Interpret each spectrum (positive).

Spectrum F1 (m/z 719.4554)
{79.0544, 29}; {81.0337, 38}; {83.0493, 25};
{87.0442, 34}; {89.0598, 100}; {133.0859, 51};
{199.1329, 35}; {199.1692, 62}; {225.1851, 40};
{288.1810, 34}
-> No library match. Formula: undetermined. By mass alone: 89.0598 C4H9O2+, 87.0442 C4H7O2+, 83.0493 C5H7O+, 81.0337 C5H5O+, 79.0544 C6H7+. Often a marker: 89.0598 (polyethylene glycol unit); isomers are possible. RT 6.2 min.

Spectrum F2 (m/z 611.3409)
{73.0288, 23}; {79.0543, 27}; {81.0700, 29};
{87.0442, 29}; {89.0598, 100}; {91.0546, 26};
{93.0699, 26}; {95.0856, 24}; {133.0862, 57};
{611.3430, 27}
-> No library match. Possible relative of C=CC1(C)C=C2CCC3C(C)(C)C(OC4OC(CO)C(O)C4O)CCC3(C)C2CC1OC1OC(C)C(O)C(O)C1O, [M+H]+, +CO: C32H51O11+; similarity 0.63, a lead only. Ranked ion formulas (unconfirmed): C32H51O11+ 0.34. By mass alone: 95.0856 C7H11+, 93.0699 C7H9+, 91.0546 C7H7+, 89.0598 C4H9O2+, 87.0442 C4H7O2+, 81.0700 C6H9+, 79.0543 C6H7+, 73.0288 C3H5O2+. Often a marker: 91.0546 (benzyl or tropylium), 89.0598 (polyethylene glycol unit); isomers are possible. RT 6.1 min.

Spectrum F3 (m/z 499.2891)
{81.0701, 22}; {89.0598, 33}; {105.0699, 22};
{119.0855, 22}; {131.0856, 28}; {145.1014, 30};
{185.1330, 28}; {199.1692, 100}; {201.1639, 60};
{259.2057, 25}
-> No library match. Ranked ion formulas (unconfirmed): C26H43O9+ 0.67. Assuming C26H43O9+: main product ions: 259.2057 C18H27O+, 201.1639 C15H21+, 199.1692 C12H23O2+, 185.1330 C14H17+, 145.1014 C11H13+, 131.0856 C10H11+, 119.0855 C9H11+, 105.0699 C8H9+, 89.0598 C4H9O2+, 81.0701 C6H9+. RT 6.1 min.

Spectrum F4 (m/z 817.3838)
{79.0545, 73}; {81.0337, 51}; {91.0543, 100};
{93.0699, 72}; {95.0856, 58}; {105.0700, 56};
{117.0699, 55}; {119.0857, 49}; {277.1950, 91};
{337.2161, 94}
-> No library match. Formula: undetermined. By mass alone: 119.0857 C9H11+, 117.0699 C9H9+, 105.0700 C8H9+, 95.0856 C7H11+, 93.0699 C7H9+, 91.0543 C7H7+, 81.0337 C5H5O+, 79.0545 C6H7+. Often a marker: 91.0543 (benzyl or tropylium); isomers are possible. RT 6.1 min.

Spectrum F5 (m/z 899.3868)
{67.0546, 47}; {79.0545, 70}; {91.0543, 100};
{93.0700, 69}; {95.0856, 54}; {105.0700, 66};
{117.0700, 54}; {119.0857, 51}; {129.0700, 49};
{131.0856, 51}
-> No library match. Formula: undetermined. By mass alone: 131.0856 C10H11+, 129.0700 C10H9+, 119.0857 C9H11+, 117.0700 C9H9+, 105.0700 C8H9+, 95.0856 C7H11+, 93.0700 C7H9+, 91.0543 C7H7+, 79.0545 C6H7+, 67.0546 C5H7+. Often a marker: 91.0543 (benzyl or tropylium); isomers are possible. RT 6.1 min.

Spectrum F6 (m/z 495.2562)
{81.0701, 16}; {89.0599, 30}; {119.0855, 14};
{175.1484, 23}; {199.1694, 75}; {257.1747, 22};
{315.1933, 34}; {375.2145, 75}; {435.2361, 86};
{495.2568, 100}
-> C24H40NaO9+; most likely C24H40O9 as [M+Na]+. No structure assigned. RT 6.1 min.
Fragment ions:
495.2568 C24H40NaO9+ precursor
435.2361 C22H36NaO7+
375.2145 C20H32NaO5+
315.1933 C18H28NaO3+
257.1747 C14H25O4+
199.1694 C12H23O2+
175.1484 C13H19+
119.0855 C9H11+
89.0599 C4H9O2+
81.0701 C6H9+

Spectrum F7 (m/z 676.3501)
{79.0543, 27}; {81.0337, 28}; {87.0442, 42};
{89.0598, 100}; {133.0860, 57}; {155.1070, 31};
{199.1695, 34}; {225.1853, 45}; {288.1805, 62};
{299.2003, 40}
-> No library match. Formula: undetermined. By mass alone: 155.1070 C9H15O2+, 89.0598 C4H9O2+, 87.0442 C4H7O2+, 81.0337 C5H5O+, 79.0543 C6H7+. Often a marker: 89.0598 (polyethylene glycol unit); isomers are possible. RT 6.2 min.

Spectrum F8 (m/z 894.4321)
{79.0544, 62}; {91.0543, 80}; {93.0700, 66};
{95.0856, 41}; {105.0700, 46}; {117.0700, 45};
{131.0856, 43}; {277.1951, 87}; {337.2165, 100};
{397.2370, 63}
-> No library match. Formula: undetermined. By mass alone: 131.0856 C10H11+, 117.0700 C9H9+, 105.0700 C8H9+, 95.0856 C7H11+, 93.0700 C7H9+, 91.0543 C7H7+, 79.0544 C6H7+. Often a marker: 91.0543 (benzyl or tropylium); isomers are possible. RT 6.1 min.

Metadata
Source: Homo sapiens
Instrument: Q Exactive
Study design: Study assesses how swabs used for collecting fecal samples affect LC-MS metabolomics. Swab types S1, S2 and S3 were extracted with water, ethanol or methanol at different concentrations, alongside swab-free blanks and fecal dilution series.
Sample metadata: extract: 90% methanol; material: feces; method: C18 RP-UHPLC Q Exactive positive; swab type: S1
Project: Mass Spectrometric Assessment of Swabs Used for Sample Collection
Keywords: Swab, metabolomics, GNPS, feces
MassIVE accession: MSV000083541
